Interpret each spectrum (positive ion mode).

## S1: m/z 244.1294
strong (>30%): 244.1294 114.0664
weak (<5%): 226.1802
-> Best ion formula, uncertain: C10H18N3O4+. Estimated probability 0.90. CE 10.
Peak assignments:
  244.1294: C10H18N3O4+ (precursor)
  114.0664: C4H8N3O+

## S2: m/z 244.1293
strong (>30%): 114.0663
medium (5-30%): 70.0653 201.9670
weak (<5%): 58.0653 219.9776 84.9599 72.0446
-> Best ion formula, uncertain: C10H18N3O4+. This scan alone may not settle the call. Estimated probability 0.88. CE 50.
Peak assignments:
  114.0663: C4H8N3O+
  70.0653: C4H8N+
  58.0653: C3H8N+

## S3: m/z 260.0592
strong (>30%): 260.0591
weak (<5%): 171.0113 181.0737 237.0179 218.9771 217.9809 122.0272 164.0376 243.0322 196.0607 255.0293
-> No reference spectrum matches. Ranked ion formulas (unconfirmed): C10H14NO5S+ (65% of fragment height). If right, neutral C10H13NO5S, [M+H]+. If C10H14NO5S+: fragments: 243.0322 C10H11O5S+, 196.0607 C9H10NO4+, 171.0113 C7H7O3S+, 164.0376 C5H10NO3S+, 122.0272 C3H8NO2S+. Precursor loses NH3 to 243.0322. CE 10.

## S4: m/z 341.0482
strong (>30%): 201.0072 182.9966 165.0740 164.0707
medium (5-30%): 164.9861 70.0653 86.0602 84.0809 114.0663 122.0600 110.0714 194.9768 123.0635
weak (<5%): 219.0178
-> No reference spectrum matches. No confident formula. Low-mass fragments fit 122.0600 C7H8NO+, 114.0663 C4H8N3O+, 110.0714 C5H8N3+, 86.0602 C4H8NO+, 84.0809 C5H10N+, 70.0653 C4H8N+. CE 50.

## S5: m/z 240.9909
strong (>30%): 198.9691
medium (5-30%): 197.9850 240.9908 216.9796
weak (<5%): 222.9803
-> Likely inorganic or metal-containing ion. Estimated probability 0.80. CE 25.

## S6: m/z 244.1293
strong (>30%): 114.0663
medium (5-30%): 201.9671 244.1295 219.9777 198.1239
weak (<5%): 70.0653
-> Best ion formula, uncertain: C10H18N3O4+. This scan alone may not settle the call. Estimated probability 0.88. CE 30.
Peak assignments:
  244.1295: C10H18N3O4+ (precursor)
  198.1239: C9H16N3O2+ (loss of CH2O2)
  114.0663: C4H8N3O+

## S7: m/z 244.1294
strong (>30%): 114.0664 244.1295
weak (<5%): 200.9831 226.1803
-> Best ion formula, uncertain: C10H18N3O4+. This scan alone may not settle the call. Estimated probability 0.88. CE 15.
Peak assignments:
  244.1295: C10H18N3O4+ (precursor)
  114.0664: C4H8N3O+

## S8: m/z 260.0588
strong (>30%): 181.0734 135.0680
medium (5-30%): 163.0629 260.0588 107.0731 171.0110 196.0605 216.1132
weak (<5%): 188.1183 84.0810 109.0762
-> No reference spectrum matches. Ranked ion formulas (unconfirmed): C10H14NO5S+ (76% of fragment height). If right, neutral C10H13NO5S, [M+H]+. If C10H14NO5S+: assigned ions: 196.0605 C9H10NO4+, 171.0110 C7H7O3S+. CE 30.

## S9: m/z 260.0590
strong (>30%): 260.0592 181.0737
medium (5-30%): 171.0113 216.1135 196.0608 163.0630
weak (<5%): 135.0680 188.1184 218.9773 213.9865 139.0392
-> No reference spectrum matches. Ranked ion formulas (unconfirmed): C10H14NO5S+ (63% of fragment height). If right, neutral C10H13NO5S, [M+H]+. If C10H14NO5S+: fragment formulas: 196.0608 C9H10NO4+, 171.0113 C7H7O3S+. CE 20.

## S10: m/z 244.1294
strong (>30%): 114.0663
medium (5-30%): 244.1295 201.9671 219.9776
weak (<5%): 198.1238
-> Best ion formula, uncertain: C10H18N3O4+. This scan alone may not settle the call. Estimated probability 0.88. CE 25.
Peak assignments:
  244.1295: C10H18N3O4+ (precursor)
  198.1238: C9H16N3O2+ (loss of CH2O2)
  114.0663: C4H8N3O+

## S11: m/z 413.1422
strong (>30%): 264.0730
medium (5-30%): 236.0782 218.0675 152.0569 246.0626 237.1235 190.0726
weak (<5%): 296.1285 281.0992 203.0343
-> Likely formula C15H20N6O8 ([M+H]+, ion C15H21N6O8+). Class: Purine nucleosides. Estimated probability 0.89. CE 40.
Peak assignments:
  264.0730: C10H10N5O4+
  246.0626: C10H8N5O3+
  237.1235: C12H17N2O3+
  236.0782: C9H10N5O3+
  218.0675: C9H8N5O2+
  190.0726: C8H8N5O+
  152.0569: C5H6N5O+

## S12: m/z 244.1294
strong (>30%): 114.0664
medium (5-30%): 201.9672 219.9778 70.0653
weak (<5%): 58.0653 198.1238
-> Best ion formula, uncertain: C10H18N3O4+. This scan alone may not settle the call. Estimated probability 0.88. CE 40.
Peak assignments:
  114.0664: C4H8N3O+
  70.0653: C4H8N+
  58.0653: C3H8N+

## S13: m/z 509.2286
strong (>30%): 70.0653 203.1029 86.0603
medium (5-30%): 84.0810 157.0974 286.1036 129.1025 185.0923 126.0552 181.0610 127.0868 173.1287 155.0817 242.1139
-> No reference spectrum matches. No confident formula. Low-mass fragments fit 173.1287 C8H17N2O2+, 157.0974 C7H13N2O2+, 155.0817 C7H11N2O2+, 129.1025 C6H13N2O+, 127.0868 C6H11N2O+, 126.0552 C6H8NO2+, 86.0603 C4H8NO+, 84.0810 C5H10N+, 70.0653 C4H8N+. Possible markers: 84.0810 (lysine or pipecolate immonium), 70.0653 (proline immonium). CE 40.

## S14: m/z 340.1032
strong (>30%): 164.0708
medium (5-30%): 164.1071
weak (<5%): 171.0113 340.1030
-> Likely formula C15H17NO8 ([M+H]+, ion C15H18NO8+). Class: Organooxygen compounds. This scan alone may not settle the call. Estimated probability 0.92. CE 30.
Candidates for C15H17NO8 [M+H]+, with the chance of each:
  O=C1CCc2cc(OC3OC(C(=O)O)C(O)C(O)C3O)ccc2N1: 26%
  C=CC(=O)Nc1ccc(OC2OC(C(=O)O)C(O)C(O)C2O)cc1: 4%
  5-Hydroxy-6-methoxyindole glucuronide, COc1cc2[nH]ccc2cc1OC1OC(C(=O)O)C(O)C(O)C1O: 3%
  other: 67%
Peak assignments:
  340.1030: C15H18NO8+ (precursor)
  164.1071: C10H14NO+
  164.0708: C9H10NO2+

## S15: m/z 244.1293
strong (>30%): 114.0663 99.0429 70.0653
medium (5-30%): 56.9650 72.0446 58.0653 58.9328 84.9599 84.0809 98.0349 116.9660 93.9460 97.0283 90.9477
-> Best ion formula, uncertain: C10H18N3O4+. This scan alone may not settle the call. Estimated probability 0.88. CE 80.
Peak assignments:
  114.0663: C4H8N3O+
  98.0349: C3H4N3O+
  97.0283: C5H5O2+
  84.0809: C5H10N+
  72.0446: C3H6NO+
  70.0653: C4H8N+
  58.0653: C3H8N+

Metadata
Organism listed for the study: Homo sapiens
Dataset: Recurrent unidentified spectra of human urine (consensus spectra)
